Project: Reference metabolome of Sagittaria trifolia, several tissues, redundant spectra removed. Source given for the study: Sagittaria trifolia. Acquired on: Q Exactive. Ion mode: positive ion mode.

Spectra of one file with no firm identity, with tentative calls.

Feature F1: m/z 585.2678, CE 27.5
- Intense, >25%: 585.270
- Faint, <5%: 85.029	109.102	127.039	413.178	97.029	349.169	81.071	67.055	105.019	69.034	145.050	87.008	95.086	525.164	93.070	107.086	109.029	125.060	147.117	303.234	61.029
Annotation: Ion formula probably C30H42NaO10+.
Peak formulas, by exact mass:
  585.270 precursor
  413.178 C18H30NaO9+
  147.117 C11H15+
  145.050 C6H9O4+
  127.039 C6H7O3+
  125.060 C7H9O2+
  109.102 C8H13+
  109.029 C6H5O2+
  107.086 C8H11+
  105.019 C3H5O4+
  97.029 C5H5O2+
  95.086 C7H11+
  93.070 C7H9+
  87.008 C3H3O3+
  85.029 C4H5O2+
  81.071 C6H9+
  69.034 C4H5O+
  67.055 C5H7+
  61.029 C2H5O2+

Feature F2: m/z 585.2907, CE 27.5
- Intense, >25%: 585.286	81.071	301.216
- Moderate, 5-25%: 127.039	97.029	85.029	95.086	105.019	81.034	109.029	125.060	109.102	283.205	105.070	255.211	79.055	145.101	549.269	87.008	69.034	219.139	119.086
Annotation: By mass alone: 145.101 C11H13+, 127.039 C6H7O3+, 125.060 C7H9O2+, 109.102 C8H13+, 109.029 C6H5O2+, 105.070 C8H9+, 105.019 C3H5O4+, 95.086 C7H11+, 85.029 C4H5O2+.

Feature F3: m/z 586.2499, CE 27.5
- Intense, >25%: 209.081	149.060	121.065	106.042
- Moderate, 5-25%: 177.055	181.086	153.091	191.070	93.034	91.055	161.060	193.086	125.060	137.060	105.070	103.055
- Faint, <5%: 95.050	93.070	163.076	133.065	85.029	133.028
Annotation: Tentatively Citrusin B, COc1cc(C(O)C(CO)Oc2c(OC)cc(C=CCO)cc2OC)ccc1OC1OC(CO)C(O)C(O)C1O or a related isomer (C27H36O13, [M+NH4]+).
Candidates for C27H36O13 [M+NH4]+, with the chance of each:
  Citrusin B, COc1cc(C(O)C(CO)Oc2c(OC)cc(C=CCO)cc2OC)ccc1OC1OC(CO)C(O)C(O)C1O: 30%
  Guaiacylglycerol beta-sinapyl ether 7-O-glucoside, COc1cc(C(OC2OC(CO)C(O)C(O)C2O)C(CO)Oc2c(OC)cc(C=CCO)cc2OC)ccc1O: 11%
  COc1cc(C(O)C(CO)Oc2c(OC)cc(C=CCOC3OC(CO)C(O)C(O)C3O)cc2OC)ccc1O: 3%
  something else: 56%
Peak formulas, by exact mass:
  209.081 C11H13O4+
  193.086 C11H13O3+
  191.070 C11H11O3+
  181.086 C10H13O3+
  177.055 C10H9O3+
  163.076 C10H11O2+
  161.060 C10H9O2+
  153.091 C9H13O2+
  149.060 C9H9O2+
  137.060 C8H9O2+
  133.065 C9H9O+
  125.060 C7H9O2+
  121.065 C8H9O+
  106.042 C7H6O+•
  105.070 C8H9+
  103.055 C8H7+
  95.050 C6H7O+
  93.070 C7H9+
  93.034 C6H5O+
  91.055 C7H7+

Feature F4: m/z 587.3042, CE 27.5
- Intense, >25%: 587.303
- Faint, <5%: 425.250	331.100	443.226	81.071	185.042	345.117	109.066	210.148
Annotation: Ion formula probably C27H48NaO12+.
Candidates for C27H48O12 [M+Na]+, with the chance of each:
  Dendronobiloside a, CC(C)C1CCC2(C)C(COC3OC(CO)C(O)C(O)C3O)CCC2C1COC1OC(CO)C(O)C(O)C1O: 14%
  something else: 86%
Peak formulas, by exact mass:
  587.303 precursor
  443.226 C20H36NaO9+
  425.250 C21H38NaO7+
  345.117 C13H22NaO9+
  331.100 C12H20NaO9+
  185.042 C6H10NaO5+
  109.066 C7H9O+
  81.071 C6H9+

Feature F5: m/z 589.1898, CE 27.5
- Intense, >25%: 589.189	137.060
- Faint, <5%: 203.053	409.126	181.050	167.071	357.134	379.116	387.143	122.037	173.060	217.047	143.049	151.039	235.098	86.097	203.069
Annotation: Ion formula probably C27H34NaO13+.
Peak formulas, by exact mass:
  589.189 precursor
  409.126 C21H22NaO7+
  379.116 C20H20NaO6+
  357.134 C20H21O6+
  203.053 C6H12NaO6+
  181.050 C9H9O4+
  167.071 C9H11O3+
  137.060 C8H9O2+

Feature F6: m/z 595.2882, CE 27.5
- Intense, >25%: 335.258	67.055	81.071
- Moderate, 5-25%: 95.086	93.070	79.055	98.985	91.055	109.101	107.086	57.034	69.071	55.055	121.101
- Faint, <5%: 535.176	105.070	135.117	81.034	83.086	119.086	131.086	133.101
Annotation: A weak lead: LPI 18:3, C27H47O12P, [M+H]+.
Peak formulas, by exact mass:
  335.258 C21H35O3+
  121.101 C9H13+
  109.101 C8H13+
  107.086 C8H11+
  105.070 C8H9+
  98.985 H4O4P+
  95.086 C7H11+
  93.070 C7H9+
  91.055 C7H7+
  81.071 C6H9+
  79.055 C6H7+
  69.071 C5H9+
  67.055 C5H7+
  57.034 C3H5O+
  55.055 C4H7+

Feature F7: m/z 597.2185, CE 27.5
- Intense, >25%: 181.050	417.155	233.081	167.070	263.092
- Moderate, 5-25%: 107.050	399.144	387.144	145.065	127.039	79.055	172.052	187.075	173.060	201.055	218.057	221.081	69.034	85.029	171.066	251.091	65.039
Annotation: Tentatively COc1cc(C(=O)C2COC(c3cc(OC)c(OC4OC(CO)C(O)C(O)C4O)c(OC)c3)C2CO)cc(OC)c1O or a related isomer (C28H36O14, [M+H]+). Class: Lignan glycosides.
Peak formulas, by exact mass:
  417.155 C22H25O8+
  399.144 C22H23O7+
  387.144 C21H23O7+
  263.092 C14H15O5+
  251.091 C13H15O5+
  233.081 C13H13O4+
  221.081 C12H13O4+
  201.055 C12H9O3+
  187.075 C12H11O2+
  181.050 C9H9O4+
  173.060 C11H9O2+
  171.066 C8H11O4+
  167.070 C9H11O3+
  145.065 C10H9O+
  127.039 C6H7O3+
  107.050 C7H7O+
  85.029 C4H5O2+
  79.055 C6H7+
  69.034 C4H5O+
  65.039 C5H5+

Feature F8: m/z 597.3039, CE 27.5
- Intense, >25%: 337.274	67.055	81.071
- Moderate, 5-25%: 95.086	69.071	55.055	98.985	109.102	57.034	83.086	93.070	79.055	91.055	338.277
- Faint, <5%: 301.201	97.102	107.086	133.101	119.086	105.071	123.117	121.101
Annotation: A weak lead: LPI 18:2, C27H49O12P, [M+H]+.
Peak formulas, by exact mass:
  337.274 C21H37O3+
  301.201 C16H29O5+
  109.102 C8H13+
  98.985 H4O4P+
  95.086 C7H11+
  93.070 C7H9+
  91.055 C7H7+
  83.086 C6H11+
  81.071 C6H9+
  79.055 C6H7+
  69.071 C5H9+
  67.055 C5H7+
  57.034 C3H5O+
  55.055 C4H7+

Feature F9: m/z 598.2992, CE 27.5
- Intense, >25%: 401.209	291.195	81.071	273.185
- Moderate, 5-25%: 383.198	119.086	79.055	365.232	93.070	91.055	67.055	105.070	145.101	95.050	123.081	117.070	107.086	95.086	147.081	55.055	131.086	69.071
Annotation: By mass alone: 145.101 C11H13+, 131.086 C10H11+, 123.081 C8H11O+, 119.086 C9H11+, 117.070 C9H9+, 107.086 C8H11+, 105.070 C8H9+, 95.086 C7H11+, 95.050 C6H7O+, 93.070 C7H9+, 91.055 C7H7+. Often a marker: 91.055 (benzyl or tropylium); isomers are possible.

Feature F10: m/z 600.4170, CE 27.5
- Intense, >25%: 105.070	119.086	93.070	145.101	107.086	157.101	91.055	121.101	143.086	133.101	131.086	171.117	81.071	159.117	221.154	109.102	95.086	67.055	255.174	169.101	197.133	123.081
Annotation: By mass alone: 171.117 C13H15+, 169.101 C13H13+, 159.117 C12H15+, 157.101 C12H13+, 145.101 C11H13+, 143.086 C11H11+, 133.101 C10H13+, 131.086 C10H11+, 123.081 C8H11O+, 121.101 C9H13+, 119.086 C9H11+, 109.102 C8H13+, 107.086 C8H11+, 105.070 C8H9+, 95.086 C7H11+, 93.070 C7H9+, 91.055 C7H7+. Often a marker: 91.055 (benzyl or tropylium); isomers are possible.

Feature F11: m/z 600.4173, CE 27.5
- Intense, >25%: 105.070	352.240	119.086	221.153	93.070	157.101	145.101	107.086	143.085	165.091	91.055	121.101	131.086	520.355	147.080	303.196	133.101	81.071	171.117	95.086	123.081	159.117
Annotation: By mass alone: 171.117 C13H15+, 159.117 C12H15+, 157.101 C12H13+, 145.101 C11H13+, 143.085 C11H11+, 133.101 C10H13+, 131.086 C10H11+, 123.081 C8H11O+, 121.101 C9H13+, 119.086 C9H11+, 107.086 C8H11+, 105.070 C8H9+, 93.070 C7H9+, 91.055 C7H7+. Often a marker: 91.055 (benzyl or tropylium); isomers are possible.

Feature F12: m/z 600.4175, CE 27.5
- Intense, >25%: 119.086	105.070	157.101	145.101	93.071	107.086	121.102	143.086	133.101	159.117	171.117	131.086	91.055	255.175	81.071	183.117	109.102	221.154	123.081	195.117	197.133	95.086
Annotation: By mass alone: 171.117 C13H15+, 159.117 C12H15+, 157.101 C12H13+, 145.101 C11H13+, 143.086 C11H11+, 133.101 C10H13+, 131.086 C10H11+, 123.081 C8H11O+, 121.102 C9H13+, 119.086 C9H11+, 109.102 C8H13+, 107.086 C8H11+, 105.070 C8H9+, 95.086 C7H11+, 93.071 C7H9+, 91.055 C7H7+. Often a marker: 91.055 (benzyl or tropylium); isomers are possible. Tentative formulas, best first: C36H59NO4P+ (96% of fragment height).

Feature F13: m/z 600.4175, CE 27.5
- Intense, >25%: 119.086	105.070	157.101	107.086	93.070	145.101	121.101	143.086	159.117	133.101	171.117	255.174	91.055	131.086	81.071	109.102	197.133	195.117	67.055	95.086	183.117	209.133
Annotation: By mass alone: 171.117 C13H15+, 159.117 C12H15+, 157.101 C12H13+, 145.101 C11H13+, 143.086 C11H11+, 133.101 C10H13+, 131.086 C10H11+, 121.101 C9H13+, 119.086 C9H11+, 109.102 C8H13+, 107.086 C8H11+, 105.070 C8H9+, 95.086 C7H11+, 93.070 C7H9+, 91.055 C7H7+. Often a marker: 91.055 (benzyl or tropylium); isomers are possible. Tentative formulas, best first: C36H59NO4P+ (91% of fragment height).

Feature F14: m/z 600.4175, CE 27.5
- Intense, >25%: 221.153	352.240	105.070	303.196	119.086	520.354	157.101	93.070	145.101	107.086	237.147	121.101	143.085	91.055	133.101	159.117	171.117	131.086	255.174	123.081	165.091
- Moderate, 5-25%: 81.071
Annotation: By mass alone: 171.117 C13H15+, 159.117 C12H15+, 157.101 C12H13+, 145.101 C11H13+, 143.085 C11H11+, 133.101 C10H13+, 131.086 C10H11+, 123.081 C8H11O+, 121.101 C9H13+, 119.086 C9H11+, 107.086 C8H11+, 105.070 C8H9+, 93.070 C7H9+, 91.055 C7H7+, 81.071 C6H9+. Often a marker: 91.055 (benzyl or tropylium); isomers are possible. Tentative formulas, best first: C36H59NO4P+ (95% of fragment height).

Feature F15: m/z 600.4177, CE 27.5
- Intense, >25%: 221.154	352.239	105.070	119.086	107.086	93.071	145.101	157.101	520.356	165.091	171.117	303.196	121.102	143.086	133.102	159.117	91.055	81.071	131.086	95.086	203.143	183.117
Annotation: By mass alone: 171.117 C13H15+, 165.091 C10H13O2+, 159.117 C12H15+, 157.101 C12H13+, 145.101 C11H13+, 143.086 C11H11+, 133.102 C10H13+, 131.086 C10H11+, 121.102 C9H13+, 119.086 C9H11+, 107.086 C8H11+, 105.070 C8H9+, 95.086 C7H11+, 93.071 C7H9+, 91.055 C7H7+. Often a marker: 91.055 (benzyl or tropylium); isomers are possible. Tentative formulas, best first: C36H59NO4P+ (96% of fragment height).

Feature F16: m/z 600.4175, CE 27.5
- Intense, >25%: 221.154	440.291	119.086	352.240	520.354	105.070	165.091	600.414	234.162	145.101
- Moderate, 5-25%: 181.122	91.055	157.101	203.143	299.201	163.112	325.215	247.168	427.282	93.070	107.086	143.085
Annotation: By mass alone: 165.091 C10H13O2+, 163.112 C11H15O+, 157.101 C12H13+, 145.101 C11H13+, 143.085 C11H11+, 119.086 C9H11+, 107.086 C8H11+, 105.070 C8H9+, 93.070 C7H9+, 91.055 C7H7+. Often a marker: 91.055 (benzyl or tropylium); isomers are possible.

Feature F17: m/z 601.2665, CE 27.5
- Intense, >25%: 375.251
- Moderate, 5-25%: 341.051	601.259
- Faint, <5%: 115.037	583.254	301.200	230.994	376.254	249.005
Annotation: Probably SQMG 18:3, C27H46O11S, as [M+Na]+.
Peak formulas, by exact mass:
  601.259 precursor
  583.254 C27H44NaO10S+
  375.251 C21H36NaO4+
  341.051 C9H18NaO10S+
  115.037 C3H8NaO3+

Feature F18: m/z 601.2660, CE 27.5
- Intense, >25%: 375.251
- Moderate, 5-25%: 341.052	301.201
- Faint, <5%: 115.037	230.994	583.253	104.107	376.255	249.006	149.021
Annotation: Probably SQMG 18:3, C27H46O11S, as [M+Na]+.
Peak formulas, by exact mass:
  375.251 C21H36NaO4+
  341.052 C9H18NaO10S+
  301.201 C16H29O5+
  230.994 C6H8NaO6S+
  115.037 C3H8NaO3+

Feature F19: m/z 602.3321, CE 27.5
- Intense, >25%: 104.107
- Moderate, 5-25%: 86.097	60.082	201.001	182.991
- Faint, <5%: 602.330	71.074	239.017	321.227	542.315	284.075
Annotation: By mass alone: 104.107 C5H14NO+, 86.097 C5H12N+. Often a marker: 104.107 (choline); isomers are possible. Tentative formulas, best first: C28H53NNaO9S+ (75% of fragment height).

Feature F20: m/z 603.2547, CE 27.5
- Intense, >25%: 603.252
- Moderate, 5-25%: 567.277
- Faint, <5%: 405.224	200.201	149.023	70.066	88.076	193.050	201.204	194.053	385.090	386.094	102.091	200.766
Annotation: Precursor loses HCl to 567.277. By mass alone: 149.023 C8H5O3+, 88.076 C4H10NO+. Often a marker: 149.023 (phthalate); isomers are possible.

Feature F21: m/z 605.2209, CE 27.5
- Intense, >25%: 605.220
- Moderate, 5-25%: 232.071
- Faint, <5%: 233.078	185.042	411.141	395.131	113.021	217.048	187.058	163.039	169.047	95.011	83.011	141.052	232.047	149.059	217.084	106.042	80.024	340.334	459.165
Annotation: Tentatively COc1cc(C=CCO)cc(OC)c1OC(C)C(O)c1cc(OC)c(OC2OC(CO)C(O)C(O)C2O)c(OC)c1 or a related isomer (C28H38O13, [M+Na]+).
Candidates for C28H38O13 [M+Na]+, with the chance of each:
  COc1cc(C(OC2OC(CO)C(O)CC2O)C(CO)Oc2c(OC)cc(C=CCO)cc2OC)cc(OC)c1O (in silico): 6%
  COc1cc(C=CCO)cc(OC)c1OC(C)C(O)c1cc(OC)c(OC2OC(CO)C(O)C(O)C2O)c(OC)c1: 6%
  COc1cc(C(OC2CC(O)C(O)C(CO)O2)C(CO)Oc2c(OC)cc(C=CCO)cc2OC)cc(OC)c1O (in silico): 4%
  something else: 84%
Peak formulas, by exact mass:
  605.220 precursor
  395.131 C17H24NaO9+
  233.078 C11H14NaO4+
  232.071 C11H13NaO4+•
  217.048 C10H10NaO4+
  187.058 C6H12NaO5+
  185.042 C6H10NaO5+
  169.047 C6H10NaO4+
  163.039 C9H7O3+
  141.052 C5H10NaO3+
  113.021 C3H6NaO3+
  95.011 C3H4NaO2+
  83.011 C2H4NaO2+

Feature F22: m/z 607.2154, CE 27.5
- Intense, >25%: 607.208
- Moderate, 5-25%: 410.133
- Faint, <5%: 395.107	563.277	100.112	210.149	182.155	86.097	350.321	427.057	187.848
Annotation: By mass alone: 100.112 C6H14N+, 86.097 C5H12N+.
